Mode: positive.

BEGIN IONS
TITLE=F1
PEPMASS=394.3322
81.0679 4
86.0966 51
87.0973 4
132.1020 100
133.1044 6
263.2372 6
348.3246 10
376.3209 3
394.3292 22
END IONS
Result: A weak lead: FA 18:2 amide of leucine, C24H43NO3, [M+H]+. (p = 0.65). Eluted at 7.3 min.
Assigned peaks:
86.0966 C5H12N+
132.1020 C6H14NO2+
263.2372 C18H31O+
348.3246 C23H42NO+ (loss of CH2O2)
394.3292 C24H44NO3+ precursor

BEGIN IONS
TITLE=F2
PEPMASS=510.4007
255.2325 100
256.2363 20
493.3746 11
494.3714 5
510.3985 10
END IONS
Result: [M+NH4]+ of C26H52O8; a weak lead is CCCCCCCCCCCCCC(=O)OCCOCCOCCOCCOCCOCCO or something close to it. Likely class: Fatty Acyls. (p = 0.60). Eluted at 7.0 min.
Assigned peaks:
255.2325 C16H31O2+
493.3746 C26H53O8+ (loss of NH3)
494.3714 C25H52NO8+ (loss of CH4)
510.3985 C26H56NO8+ precursor
Structure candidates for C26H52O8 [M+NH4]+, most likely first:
CCCCCCCCCCCCCC(=O)OCCOCCOCCOCCOCCOCCO, p=60%
something else, p=40%

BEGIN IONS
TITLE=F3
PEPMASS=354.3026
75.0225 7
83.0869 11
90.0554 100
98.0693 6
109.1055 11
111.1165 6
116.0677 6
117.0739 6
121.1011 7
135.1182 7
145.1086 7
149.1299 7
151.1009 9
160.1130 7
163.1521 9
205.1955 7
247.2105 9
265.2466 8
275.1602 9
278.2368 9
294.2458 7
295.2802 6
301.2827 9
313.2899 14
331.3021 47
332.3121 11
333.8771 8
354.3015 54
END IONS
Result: The ion is C21H40NO3+. This scan alone may not settle the call. (p = 0.94). Eluted at 7.2 min.
Assigned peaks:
90.0554 C3H8NO2+
111.1165 C8H15+
121.1011 C9H13+
160.1130 C11H14N+
205.1955 C15H25+
354.3015 C21H40NO3+ precursor
Structure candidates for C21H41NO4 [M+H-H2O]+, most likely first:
2-(12-hydroxyoctadecanoylamino)propanoic acid, CCCCCCC(O)CCCCCCCCCCC(=O)NC(C)C(=O)O, p=30%
something else, p=70%

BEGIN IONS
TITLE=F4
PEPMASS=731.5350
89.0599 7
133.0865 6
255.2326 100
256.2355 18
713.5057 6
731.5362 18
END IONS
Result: Tentative composition C37H77O13+. What was isolated is the M+2 isotope of that ion. (p = 0.75). Eluted at 6.9 min.

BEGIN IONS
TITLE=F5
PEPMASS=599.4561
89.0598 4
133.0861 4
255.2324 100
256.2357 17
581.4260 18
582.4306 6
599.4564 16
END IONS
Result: Tentative composition C31H65O10+. What was isolated is the M+2 isotope of that ion. (p = 0.65). Eluted at 6.9 min.

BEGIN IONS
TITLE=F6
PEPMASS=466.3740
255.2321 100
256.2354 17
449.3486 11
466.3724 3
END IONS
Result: [M+NH4]+ of C24H48O7; a weak lead is CCCCCCCCCCCCCC(=O)OCCOCCOCCOCCOCCO or something close to it. Likely class: Fatty Acyls. (p = 0.67). Eluted at 6.9 min.
Assigned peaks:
255.2321 C16H31O2+
449.3486 C24H49O7+ (loss of NH3)
466.3724 C24H52NO7+ precursor
Structure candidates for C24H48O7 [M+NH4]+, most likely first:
CCCCCCCCCCCCCC(=O)OCCOCCOCCOCCOCCO, p=67%
something else, p=33%

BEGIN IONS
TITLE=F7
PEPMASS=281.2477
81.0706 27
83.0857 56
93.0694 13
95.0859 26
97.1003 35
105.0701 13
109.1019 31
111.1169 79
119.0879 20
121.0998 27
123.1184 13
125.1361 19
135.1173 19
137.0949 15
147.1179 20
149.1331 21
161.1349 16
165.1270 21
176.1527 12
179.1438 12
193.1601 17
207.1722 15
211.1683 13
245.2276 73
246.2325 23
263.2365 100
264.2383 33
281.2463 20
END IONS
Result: Likely formula C18H32O2 ([M+H]+, ion C18H33O2+). Likely class: Fatty Acyls. (p = 0.82). Eluted at 7.3 min.
Assigned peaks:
81.0706 C6H9+
83.0857 C6H11+
93.0694 C7H9+
95.0859 C7H11+
97.1003 C7H13+
105.0701 C8H9+
109.1019 C8H13+
111.1169 C8H15+
135.1173 C10H15+
147.1179 C11H15+
149.1331 C11H17+
165.1270 C11H17O+
179.1438 C12H19O+
193.1601 C13H21O+ (loss of C5H12O)
211.1683 C13H23O2+ (loss of C5H10)
245.2276 C18H29+ (loss of 2 H2O)
263.2365 C18H31O+ (loss of H2O)
281.2463 C18H33O2+ precursor

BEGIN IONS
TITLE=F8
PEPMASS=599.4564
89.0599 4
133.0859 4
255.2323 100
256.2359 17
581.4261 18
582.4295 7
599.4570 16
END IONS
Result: Tentative composition C31H65O10+. What was isolated is the M+2 isotope of that ion. (p = 0.66). Eluted at 6.9 min.

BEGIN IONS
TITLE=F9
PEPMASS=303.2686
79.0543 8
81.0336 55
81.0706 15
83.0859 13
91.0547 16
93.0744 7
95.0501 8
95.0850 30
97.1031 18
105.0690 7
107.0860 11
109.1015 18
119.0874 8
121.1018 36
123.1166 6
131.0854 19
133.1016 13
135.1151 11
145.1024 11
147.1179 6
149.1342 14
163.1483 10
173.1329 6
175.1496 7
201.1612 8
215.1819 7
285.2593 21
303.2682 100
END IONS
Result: The ion is C21H35O+. This scan alone may not settle the call. (p = 0.97). Eluted at 7.3 min.
Assigned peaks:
79.0543 C6H7+
81.0336 C5H5O+
81.0706 C6H9+
83.0859 C6H11+
91.0547 C7H7+
95.0501 C6H7O+
95.0850 C7H11+
105.0690 C8H9+
107.0860 C8H11+
109.1015 C8H13+
121.1018 C9H13+
123.1166 C9H15+
131.0854 C10H11+
145.1024 C11H13+
147.1179 C11H15+
163.1483 C12H19+
173.1329 C13H17+
175.1496 C13H19+
285.2593 C21H33+ (loss of H2O)
303.2682 C21H35O+ precursor
Structure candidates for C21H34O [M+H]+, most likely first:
CCC1CCC2C3CCC4CC(=O)CCC4(C)C3CCC12C, p=12%
CCC1CCC2C3CCC4CCCC(=O)C4(C)C3CCC12C, p=11%
CCC1C(=O)CC2C3CCC4CCCCC4(C)C3CCC12C, p=9%
something else, p=68%

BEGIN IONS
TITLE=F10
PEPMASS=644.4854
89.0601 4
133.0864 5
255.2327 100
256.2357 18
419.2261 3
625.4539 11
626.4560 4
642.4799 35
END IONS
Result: Tentative composition C34H71KNO7+. Another ion of the same compound would help confirm this. (p = 0.73). Eluted at 6.9 min.
Assigned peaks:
255.2327 C16H31O2+

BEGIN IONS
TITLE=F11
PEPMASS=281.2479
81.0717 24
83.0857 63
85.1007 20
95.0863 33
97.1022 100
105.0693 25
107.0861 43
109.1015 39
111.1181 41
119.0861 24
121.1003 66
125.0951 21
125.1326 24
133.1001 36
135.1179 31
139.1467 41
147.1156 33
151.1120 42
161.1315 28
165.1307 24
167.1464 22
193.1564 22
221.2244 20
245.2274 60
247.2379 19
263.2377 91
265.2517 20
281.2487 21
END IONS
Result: Likely formula C18H32O2 ([M+H]+, ion C18H33O2+). Likely class: Fatty Acyls. (p = 0.82). Eluted at 7.3 min.
Assigned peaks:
83.0857 C6H11+
85.1007 C6H13+
95.0863 C7H11+
97.1022 C7H13+
105.0693 C8H9+
107.0861 C8H11+
109.1015 C8H13+
119.0861 C9H11+
125.1326 C9H17+
135.1179 C10H15+
151.1120 C10H15O+
245.2274 C18H29+ (loss of 2 H2O)
263.2377 C18H31O+ (loss of H2O)
281.2487 C18H33O2+ precursor

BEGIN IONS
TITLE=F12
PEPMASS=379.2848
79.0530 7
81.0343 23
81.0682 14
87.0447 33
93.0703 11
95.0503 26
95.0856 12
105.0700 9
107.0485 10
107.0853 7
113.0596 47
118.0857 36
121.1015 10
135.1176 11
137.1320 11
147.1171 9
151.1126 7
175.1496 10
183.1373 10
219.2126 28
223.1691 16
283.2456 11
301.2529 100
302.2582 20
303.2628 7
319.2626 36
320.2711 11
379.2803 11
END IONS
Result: Likely formula C23H38O4 ([M+H]+, ion C23H39O4+). (p = 0.85). Eluted at 7.1 min.
Assigned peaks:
81.0343 C5H5O+
87.0447 C4H7O2+
93.0703 C7H9+
95.0503 C6H7O+
95.0856 C7H11+
105.0700 C8H9+
107.0485 C7H7O+
107.0853 C8H11+
113.0596 C6H9O2+
121.1015 C9H13+
135.1176 C10H15+
137.1320 C10H17+
147.1171 C11H15+
151.1126 C10H15O+
183.1373 C11H19O2+
223.1691 C14H23O2+
301.2529 C21H33O+ (loss of C2H6O3)
319.2626 C21H35O2+ (loss of C2H4O2)
320.2711 C21H36O2+•
Structure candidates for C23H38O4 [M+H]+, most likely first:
Persenone A, CCCCCC=CCC=CCCCCCC=CC(=O)CC(O)COC(C)=O, p=51%
something else, p=49%

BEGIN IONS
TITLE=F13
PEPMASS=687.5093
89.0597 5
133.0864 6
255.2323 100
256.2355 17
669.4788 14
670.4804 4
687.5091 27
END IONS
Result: Tentative composition C35H73O12+. What was isolated is the M+2 isotope of that ion. (p = 0.70). Eluted at 6.9 min.

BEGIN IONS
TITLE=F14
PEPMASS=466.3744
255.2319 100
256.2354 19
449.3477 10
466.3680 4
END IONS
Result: [M+NH4]+ of C24H48O7; a weak lead is CCCCCCCCCCCCCC(=O)OCCOCCOCCOCCOCCO or something close to it. Likely class: Fatty Acyls. (p = 0.67). Eluted at 7.0 min.
Assigned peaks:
255.2319 C16H31O2+
449.3477 C24H49O7+ (loss of NH3)
Structure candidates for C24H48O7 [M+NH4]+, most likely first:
CCCCCCCCCCCCCC(=O)OCCOCCOCCOCCOCCO, p=67%
something else, p=33%

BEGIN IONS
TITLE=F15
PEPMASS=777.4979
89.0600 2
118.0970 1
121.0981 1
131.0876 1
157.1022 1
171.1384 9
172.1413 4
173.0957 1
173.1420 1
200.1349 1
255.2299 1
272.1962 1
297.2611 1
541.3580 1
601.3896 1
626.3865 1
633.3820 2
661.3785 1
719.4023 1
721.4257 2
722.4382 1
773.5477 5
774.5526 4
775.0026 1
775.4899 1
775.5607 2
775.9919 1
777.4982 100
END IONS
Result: Tentative composition C38H74NaO14+. Eluted at 7.0 min.

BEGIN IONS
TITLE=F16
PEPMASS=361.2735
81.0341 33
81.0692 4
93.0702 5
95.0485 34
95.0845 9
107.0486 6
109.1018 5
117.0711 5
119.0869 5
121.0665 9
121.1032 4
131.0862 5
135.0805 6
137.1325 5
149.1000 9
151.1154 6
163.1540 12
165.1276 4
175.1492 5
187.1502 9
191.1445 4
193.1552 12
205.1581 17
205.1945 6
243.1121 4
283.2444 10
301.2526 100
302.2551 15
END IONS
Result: Tentative composition C23H37O3+. (p = 0.78). Eluted at 7.1 min.
Assigned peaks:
81.0341 C5H5O+
81.0692 C6H9+
93.0702 C7H9+
95.0485 C6H7O+
107.0486 C7H7O+
109.1018 C8H13+
117.0711 C9H9+
131.0862 C10H11+
135.0805 C9H11O+
137.1325 C10H17+
165.1276 C11H17O+
175.1492 C13H19+
191.1445 C13H19O+
205.1581 C14H21O+
205.1945 C15H25+
301.2526 C21H33O+ (loss of C2H4O2)

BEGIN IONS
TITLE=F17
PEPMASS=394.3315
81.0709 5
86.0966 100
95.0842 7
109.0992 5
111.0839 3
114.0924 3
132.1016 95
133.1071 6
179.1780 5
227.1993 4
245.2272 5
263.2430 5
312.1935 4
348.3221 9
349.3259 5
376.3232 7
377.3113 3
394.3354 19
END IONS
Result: A weak lead: FA 18:2 amide of leucine, C24H43NO3, [M+H]+. (p = 0.64). Eluted at 7.2 min.
Assigned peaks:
81.0709 C6H9+
86.0966 C5H12N+
132.1016 C6H14NO2+
245.2272 C18H29+
376.3232 C24H42NO2+ (loss of H2O)
394.3354 C24H44NO3+ precursor

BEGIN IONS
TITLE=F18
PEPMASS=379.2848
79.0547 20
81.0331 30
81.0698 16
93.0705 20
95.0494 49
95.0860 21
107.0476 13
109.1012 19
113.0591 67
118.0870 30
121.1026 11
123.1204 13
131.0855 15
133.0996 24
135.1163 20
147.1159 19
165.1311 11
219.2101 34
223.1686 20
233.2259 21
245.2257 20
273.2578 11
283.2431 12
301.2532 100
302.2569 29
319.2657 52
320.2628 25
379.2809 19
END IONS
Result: Likely formula C23H38O4 ([M+H]+, ion C23H39O4+). (p = 0.84). Eluted at 7.1 min.
Assigned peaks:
79.0547 C6H7+
81.0331 C5H5O+
81.0698 C6H9+
93.0705 C7H9+
95.0494 C6H7O+
95.0860 C7H11+
109.1012 C8H13+
113.0591 C6H9O2+
131.0855 C10H11+
135.1163 C10H15+
219.2101 C16H27+
223.1686 C14H23O2+
233.2259 C17H29+
245.2257 C18H29+
273.2578 C20H33+
283.2431 C21H31+ (loss of C2H8O4)
301.2532 C21H33O+ (loss of C2H6O3)
319.2657 C21H35O2+ (loss of C2H4O2)
379.2809 C23H39O4+ precursor
Structure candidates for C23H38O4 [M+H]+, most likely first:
Persenone A, CCCCCC=CCC=CCCCCCC=CC(=O)CC(O)COC(C)=O, p=51%
something else, p=49%

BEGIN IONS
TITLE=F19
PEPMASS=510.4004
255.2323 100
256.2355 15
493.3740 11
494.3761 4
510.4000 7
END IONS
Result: [M+NH4]+ of C26H52O8; a weak lead is CCCCCCCCCCCCCC(=O)OCCOCCOCCOCCOCCOCCO or something close to it. Likely class: Fatty Acyls. (p = 0.60). Eluted at 6.9 min.
Assigned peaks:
255.2323 C16H31O2+
493.3740 C26H53O8+ (loss of NH3)
510.4000 C26H56NO8+ precursor
Structure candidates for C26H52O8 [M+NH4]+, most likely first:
CCCCCCCCCCCCCC(=O)OCCOCCOCCOCCOCCOCCO, p=60%
something else, p=40%

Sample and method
Organism or sample type: Homo sapiens
Acquired on: maXis
Study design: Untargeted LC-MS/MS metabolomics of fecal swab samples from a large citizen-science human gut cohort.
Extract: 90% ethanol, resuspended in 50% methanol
Clinical group: unhealthy (not otherwise specified)
Material: feces
Project: AmericanGut3K dataset
Repository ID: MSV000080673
